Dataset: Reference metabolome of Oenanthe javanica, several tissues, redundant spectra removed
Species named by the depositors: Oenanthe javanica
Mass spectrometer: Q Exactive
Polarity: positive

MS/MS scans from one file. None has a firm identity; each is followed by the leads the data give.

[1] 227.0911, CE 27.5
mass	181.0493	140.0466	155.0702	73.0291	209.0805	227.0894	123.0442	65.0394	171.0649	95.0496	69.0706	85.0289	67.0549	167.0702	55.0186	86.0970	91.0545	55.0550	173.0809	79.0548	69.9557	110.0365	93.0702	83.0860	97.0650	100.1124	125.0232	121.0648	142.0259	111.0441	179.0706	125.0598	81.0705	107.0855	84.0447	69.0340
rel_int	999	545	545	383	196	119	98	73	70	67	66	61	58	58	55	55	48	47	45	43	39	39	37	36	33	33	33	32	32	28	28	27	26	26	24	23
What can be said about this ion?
Tentatively COc1cc(C(=O)CCO)cc(OC)c1O (C11H14O5, [M+H]+). Confidence 0.67.
Assigned peaks: 55.0186 C3H3O+ loss of C8H12O4; 55.0550 C4H7+ loss of C7H8O5; 65.0394 C5H5+ loss of C6H10O5; 67.0549 C5H7+ loss of C6H8O5; 69.0706 C5H9+ loss of C6H6O5; 73.0291 C3H5O2+ loss of C8H10O3; 79.0548 C6H7+ loss of C5H8O5; 85.0289 C4H5O2+ loss of C7H10O3; 91.0545 C7H7+ loss of C4H8O5; 95.0496 C6H7O+ loss of C5H8O4; 123.0442 C7H7O2+ loss of C4H8O3; 140.0466 C7H8O3+•; 155.0702 C8H11O3+ loss of C3H4O2; 167.0702 C9H11O3+ loss of C2H4O2; 171.0649 C8H11O4+ loss of C3H4O; 173.0809 C8H13O4+ loss of C3H2O; 181.0493 C9H9O4+ loss of C2H6O; 209.0805 C11H13O4+ loss of H2O; 227.0894 precursor
Candidates for C11H14O5 [M+H]+, with the chance of each: COc1cc(C(=O)CCO)cc(OC)c1O 0.67; not listed 0.33

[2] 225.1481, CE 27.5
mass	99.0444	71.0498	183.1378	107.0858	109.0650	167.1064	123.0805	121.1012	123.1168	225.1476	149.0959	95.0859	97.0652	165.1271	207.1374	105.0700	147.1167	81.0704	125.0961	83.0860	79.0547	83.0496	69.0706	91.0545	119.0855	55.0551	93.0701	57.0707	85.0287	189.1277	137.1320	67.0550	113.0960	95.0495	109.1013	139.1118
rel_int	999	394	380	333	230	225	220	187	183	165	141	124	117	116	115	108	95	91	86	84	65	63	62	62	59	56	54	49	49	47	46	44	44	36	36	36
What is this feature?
Likely formula C13H20O3 ([M+H]+, ion C13H21O3+). Confidence 0.84.
Assigned peaks: 55.0551 C4H7+ loss of C9H14O3; 57.0707 C4H9+ loss of C9H12O3; 67.0550 C5H7+ loss of C8H14O3; 69.0706 C5H9+ loss of C8H12O3; 71.0498 C4H7O+ loss of C9H14O2; 79.0547 C6H7+ loss of C7H14O3; 81.0704 C6H9+ loss of C7H12O3; 83.0496 C5H7O+ loss of C8H14O2; 83.0860 C6H11+ loss of C7H10O3; 85.0287 C4H5O2+ loss of C9H16O; 91.0545 C7H7+ loss of C6H14O3; 93.0701 C7H9+ loss of C6H12O3; 95.0859 C7H11+ loss of C6H10O3; 97.0652 C6H9O+ loss of C7H12O2; 99.0444 C5H7O2+ loss of C8H14O; 105.0700 C8H9+ loss of C5H12O3; 107.0858 C8H11+ loss of C5H10O3; 109.0650 C7H9O+ loss of C6H12O2; 113.0960 C7H13O+ loss of C6H8O2; 119.0855 C9H11+ loss of C4H10O3; 121.1012 C9H13+ loss of C4H8O3; 123.0805 C8H11O+ loss of C5H10O2; 123.1168 C9H15+ loss of C4H6O3; 125.0961 C8H13O+ loss of C5H8O2; 137.1320 C10H17+ loss of C3H4O3; 147.1167 C11H15+ loss of C2H6O3; 149.0959 C10H13O+ loss of C3H8O2; 165.1271 C11H17O+ loss of C2H4O2; 167.1064 C10H15O2+ loss of C3H6O; 183.1378 C11H19O2+ loss of C2H2O; 189.1277 C13H17O+ loss of 2 H2O; 207.1374 C13H19O2+ loss of H2O; 225.1476 precursor

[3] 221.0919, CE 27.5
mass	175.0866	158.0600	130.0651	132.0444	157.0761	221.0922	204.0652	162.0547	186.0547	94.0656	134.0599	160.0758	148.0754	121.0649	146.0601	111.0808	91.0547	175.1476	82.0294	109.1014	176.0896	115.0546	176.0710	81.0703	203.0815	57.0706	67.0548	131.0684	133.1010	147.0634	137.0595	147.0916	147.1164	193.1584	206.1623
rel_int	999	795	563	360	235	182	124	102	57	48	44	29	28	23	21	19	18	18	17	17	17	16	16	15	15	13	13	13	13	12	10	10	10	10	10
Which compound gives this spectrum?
Tentatively Oxindolylalanine, NC(CC1C(=O)Nc2ccccc21)C(=O)O (C11H12N2O3, [M+H]+). Class: Indoles and derivatives. Confidence 0.63.
Assigned peaks: 94.0656 C6H8N+ loss of C5H5NO3; 130.0651 C9H8N+ loss of C2H5NO3; 132.0444 C8H6NO+ loss of C3H7NO2; 134.0599 C8H8NO+ loss of C3H5NO2; 157.0761 C10H9N2+ loss of CH2O2 + H2O; 158.0600 C10H8NO+ loss of CH5NO2; 162.0547 C9H8NO2+ loss of C2H5NO; 175.0866 C10H11N2O+ loss of CH2O2; 186.0547 C11H8NO2+ loss of H2O + NH3; 204.0652 C11H10NO3+ loss of NH3; 221.0922 precursor
Candidates for C11H12N2O3 [M+H]+, with the chance of each: Oxindolylalanine, NC(CC1C(=O)Nc2ccccc21)C(=O)O 0.63; O=C(O)C1CC2c3ccccc3NOC2N1 0.04; 2-(3-amino-2-oxo-3,4-dihydro-1H-quinolin-4-yl)acetic acid, NC1C(=O)Nc2ccccc2C1CC(=O)O 0.04; O=C(O)C1CC2(O)c3ccccc3NC2N1 0.03; not listed 0.26

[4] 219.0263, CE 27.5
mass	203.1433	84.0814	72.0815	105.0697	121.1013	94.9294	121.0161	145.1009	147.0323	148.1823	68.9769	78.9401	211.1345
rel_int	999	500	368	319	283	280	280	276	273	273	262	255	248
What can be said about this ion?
No formula scored well. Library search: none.

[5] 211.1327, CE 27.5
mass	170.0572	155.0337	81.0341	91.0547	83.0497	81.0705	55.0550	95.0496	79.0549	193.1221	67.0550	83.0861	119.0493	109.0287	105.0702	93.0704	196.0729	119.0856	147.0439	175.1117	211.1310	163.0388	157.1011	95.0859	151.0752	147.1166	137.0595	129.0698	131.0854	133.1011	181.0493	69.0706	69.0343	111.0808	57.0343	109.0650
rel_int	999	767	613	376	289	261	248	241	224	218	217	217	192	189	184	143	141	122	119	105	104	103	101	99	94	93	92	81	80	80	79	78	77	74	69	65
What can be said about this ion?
The ion is C12H19O3+. Confidence 1.00.
Assigned peaks: 55.0550 C4H7+ loss of C8H12O3; 57.0343 C3H5O+ loss of C9H14O2; 67.0550 C5H7+ loss of C7H12O3; 69.0343 C4H5O+ loss of C8H14O2; 69.0706 C5H9+ loss of C7H10O3; 79.0549 C6H7+ loss of C6H12O3; 81.0341 C5H5O+ loss of C7H14O2; 81.0705 C6H9+ loss of C6H10O3; 83.0497 C5H7O+ loss of C7H12O2; 83.0861 C6H11+ loss of C6H8O3; 91.0547 C7H7+ loss of C5H12O3; 93.0704 C7H9+ loss of C5H10O3; 95.0496 C6H7O+ loss of C6H12O2; 95.0859 C7H11+ loss of C5H8O3; 105.0702 C8H9+ loss of C4H10O3; 109.0287 C6H5O2+ loss of C6H14O; 109.0650 C7H9O+ loss of C5H10O2; 111.0808 C7H11O+ loss of C5H8O2; 119.0856 C9H11+ loss of C3H8O3; 129.0698 C10H9+ loss of C2H10O3; 131.0854 C10H11+ loss of C2H8O3; 133.1011 C10H13+ loss of C2H6O3; 137.0595 C8H9O2+ loss of C4H10O; 147.1166 C11H15+ loss of CH2O2 + H2O; 151.0752 C9H11O2+ loss of C3H8O; 157.1011 C12H13+ loss of 3 H2O; 175.1117 C12H15O+ loss of 2 H2O; 193.1221 C12H17O2+ loss of H2O; 211.1310 precursor
Candidates for C12H18O3 [M+H]+, with the chance of each: 2-furan-octanoic acid, O=C(O)CCCCCCCc1ccco1 0.13; not listed 0.87

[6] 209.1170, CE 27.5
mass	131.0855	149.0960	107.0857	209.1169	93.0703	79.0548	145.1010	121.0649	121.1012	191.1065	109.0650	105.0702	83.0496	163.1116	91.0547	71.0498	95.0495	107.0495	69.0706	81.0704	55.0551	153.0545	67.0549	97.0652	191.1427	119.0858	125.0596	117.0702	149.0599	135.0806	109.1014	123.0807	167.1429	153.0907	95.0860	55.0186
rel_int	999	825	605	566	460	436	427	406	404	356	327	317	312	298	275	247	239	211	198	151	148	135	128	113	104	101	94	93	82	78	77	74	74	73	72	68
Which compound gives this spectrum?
[M+H-H2O]+ of C12H18O4; a weak lead is 12-hydroxyjasmonic acid, O=C(O)CC1CCC(=O)C1CC=CCCO or something close to it. Confidence 0.63.
Assigned peaks: 55.0186 C3H3O+ loss of C9H14O2; 55.0551 C4H7+ loss of C8H10O3; 67.0549 C5H7+ loss of C7H10O3; 69.0706 C5H9+ loss of C7H8O3; 71.0498 C4H7O+ loss of C8H10O2; 79.0548 C6H7+ loss of C6H10O3; 81.0704 C6H9+ loss of C6H8O3; 83.0496 C5H7O+ loss of C7H10O2; 91.0547 C7H7+ loss of C5H10O3; 93.0703 C7H9+ loss of C5H8O3; 95.0495 C6H7O+ loss of C6H10O2; 95.0860 C7H11+ loss of C5H6O3; 97.0652 C6H9O+ loss of C6H8O2; 105.0702 C8H9+ loss of C4H8O3; 107.0495 C7H7O+ loss of C5H10O2; 107.0857 C8H11+ loss of C4H6O3; 109.0650 C7H9O+ loss of C5H8O2; 109.1014 C8H13+ loss of C4H4O3; 117.0702 C9H9+ loss of C3H8O3; 119.0858 C9H11+ loss of C3H6O3; 121.0649 C8H9O+ loss of C4H8O2; 121.1012 C9H13+ loss of C3H4O3; 123.0807 C8H11O+ loss of C4H6O2; 125.0596 C7H9O2+ loss of C5H8O; 131.0855 C10H11+ loss of C2H6O3; 135.0806 C9H11O+ loss of C3H6O2; 145.1010 C11H13+ loss of CH2O2 + H2O; 149.0599 C9H9O2+ loss of C3H8O; 149.0960 C10H13O+ loss of C2H4O2; 153.0545 C8H9O3+ loss of C4H8; 153.0907 C9H13O2+ loss of C3H4O; 163.1116 C11H15O+ loss of CH2O2; 191.1065 C12H15O2+ loss of H2O; 209.1169 precursor
Candidates for C12H18O4 [M+H-H2O]+, with the chance of each: 12-hydroxyjasmonic acid, O=C(O)CC1CCC(=O)C1CC=CCCO 0.22; 4'-hydroxyjasmonic acid, CC(O)C=CCC1C(=O)CCC1CC(=O)O 0.06; not listed 0.72

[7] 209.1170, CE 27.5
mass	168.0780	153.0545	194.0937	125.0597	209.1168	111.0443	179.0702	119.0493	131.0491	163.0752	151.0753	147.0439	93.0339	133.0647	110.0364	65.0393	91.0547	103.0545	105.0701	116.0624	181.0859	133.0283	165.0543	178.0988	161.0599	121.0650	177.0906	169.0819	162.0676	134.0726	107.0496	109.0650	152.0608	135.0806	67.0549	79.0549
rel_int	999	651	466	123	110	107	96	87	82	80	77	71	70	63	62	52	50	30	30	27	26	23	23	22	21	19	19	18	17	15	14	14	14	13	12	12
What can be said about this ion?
The ion is C12H17O3+. Class: Phenol ethers. Confidence 1.00.
Assigned peaks: 65.0393 C5H5+ loss of C7H12O3; 91.0547 C7H7+ loss of C5H10O3; 93.0339 C6H5O+ loss of C6H12O2; 111.0443 C6H7O2+ loss of C6H10O; 119.0493 C8H7O+ loss of C4H10O2; 125.0597 C7H9O2+ loss of C5H8O; 131.0491 C9H7O+ loss of C3H10O2; 133.0647 C9H9O+ loss of C3H8O2; 147.0439 C9H7O2+ loss of C3H10O; 151.0753 C9H11O2+ loss of C3H6O; 153.0545 C8H9O3+ loss of C4H8; 163.0752 C10H11O2+ loss of C2H6O; 168.0780 C9H12O3+•; 179.0702 C10H11O3+ loss of C2H6; 194.0937 C11H14O3+•; 209.1168 precursor

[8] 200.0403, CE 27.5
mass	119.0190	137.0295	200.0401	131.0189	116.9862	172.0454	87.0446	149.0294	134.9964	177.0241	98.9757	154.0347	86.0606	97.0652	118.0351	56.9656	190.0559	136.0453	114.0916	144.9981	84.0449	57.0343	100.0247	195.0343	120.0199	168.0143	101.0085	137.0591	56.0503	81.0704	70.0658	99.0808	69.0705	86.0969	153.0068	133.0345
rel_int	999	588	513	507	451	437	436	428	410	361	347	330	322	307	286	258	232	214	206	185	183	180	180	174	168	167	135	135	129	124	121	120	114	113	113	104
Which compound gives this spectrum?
Mass differences fit CO to 172.0454, CH4O to 168.0143, CH2O2 to 154.0347. No formula scored well. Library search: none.

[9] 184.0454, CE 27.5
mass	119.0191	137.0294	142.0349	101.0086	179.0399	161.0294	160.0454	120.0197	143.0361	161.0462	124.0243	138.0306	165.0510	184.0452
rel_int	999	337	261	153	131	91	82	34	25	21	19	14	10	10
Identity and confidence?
Probably not a sample metabolite as such: magnesium adduct ion, MgC6H10NO4+. Confidence 0.63.

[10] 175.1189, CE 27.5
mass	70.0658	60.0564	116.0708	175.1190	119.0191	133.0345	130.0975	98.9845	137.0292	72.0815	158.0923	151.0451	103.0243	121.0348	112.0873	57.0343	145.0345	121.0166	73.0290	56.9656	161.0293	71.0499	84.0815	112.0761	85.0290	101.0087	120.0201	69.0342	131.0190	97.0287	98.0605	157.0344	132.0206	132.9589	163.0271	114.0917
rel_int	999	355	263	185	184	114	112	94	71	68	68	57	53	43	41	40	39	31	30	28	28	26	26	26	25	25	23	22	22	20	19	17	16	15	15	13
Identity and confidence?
Likely Arginine, NC(N)=NCCCC(N)C(=O)O (C6H14N4O2, [M+H]+). Class: Carboxylic acids and derivatives. Confidence 0.84.
Assigned peaks: 57.0343 C3H5O+ loss of C3H10N4O; 70.0658 C4H8N+ loss of C2H7N3O2; 72.0815 C4H10N+ loss of C2H5N3O2; 112.0873 C5H10N3+ loss of CH5NO2; 116.0708 C5H10NO2+ (piece *CCCC(N)C(=O)O); 130.0975 C5H12N3O+ loss of CH3NO; 158.0923 C6H12N3O2+ loss of NH3; 175.1190 precursor
Candidates for C6H14N4O2 [M+H]+, with the chance of each: Arginine, NC(N)=NCCCC(N)C(=O)O 0.84; not listed 0.16

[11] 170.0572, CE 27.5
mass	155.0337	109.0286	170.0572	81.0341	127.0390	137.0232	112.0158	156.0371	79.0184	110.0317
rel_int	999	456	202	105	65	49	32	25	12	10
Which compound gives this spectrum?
By mass alone: 127.0390 C6H7O3+, 109.0286 C6H5O2+, 81.0341 C5H5O+. No formula scored well. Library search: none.

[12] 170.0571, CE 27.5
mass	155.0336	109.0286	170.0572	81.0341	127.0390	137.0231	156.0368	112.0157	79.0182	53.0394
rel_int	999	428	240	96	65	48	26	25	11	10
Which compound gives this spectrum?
By mass alone: 127.0390 C6H7O3+, 109.0286 C6H5O2+, 81.0341 C5H5O+. No formula scored well. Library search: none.

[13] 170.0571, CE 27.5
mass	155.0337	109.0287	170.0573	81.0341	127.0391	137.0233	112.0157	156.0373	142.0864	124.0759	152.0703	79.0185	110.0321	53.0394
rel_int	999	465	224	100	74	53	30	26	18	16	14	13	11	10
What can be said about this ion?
By mass alone: 127.0391 C6H7O3+, 109.0287 C6H5O2+, 81.0341 C5H5O+. No formula scored well. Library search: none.

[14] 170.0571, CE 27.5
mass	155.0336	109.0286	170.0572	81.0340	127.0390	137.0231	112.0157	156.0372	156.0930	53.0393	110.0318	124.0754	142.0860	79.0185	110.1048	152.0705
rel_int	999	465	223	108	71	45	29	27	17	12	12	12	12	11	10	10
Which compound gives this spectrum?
By mass alone: 127.0390 C6H7O3+, 109.0286 C6H5O2+, 81.0340 C5H5O+. No formula scored well. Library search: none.

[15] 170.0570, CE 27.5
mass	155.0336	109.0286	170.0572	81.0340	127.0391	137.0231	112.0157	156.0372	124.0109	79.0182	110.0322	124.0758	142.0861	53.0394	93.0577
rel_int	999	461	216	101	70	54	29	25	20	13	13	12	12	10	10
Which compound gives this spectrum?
By mass alone: 127.0391 C6H7O3+, 109.0286 C6H5O2+, 81.0340 C5H5O+. No formula scored well. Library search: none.

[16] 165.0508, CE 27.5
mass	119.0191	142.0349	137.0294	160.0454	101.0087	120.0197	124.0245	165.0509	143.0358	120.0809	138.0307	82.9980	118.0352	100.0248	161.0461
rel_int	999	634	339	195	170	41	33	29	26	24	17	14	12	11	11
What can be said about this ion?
Probably not a sample metabolite as such: magnesium adduct ion, MgC6H9N2O2+. Confidence 0.76.
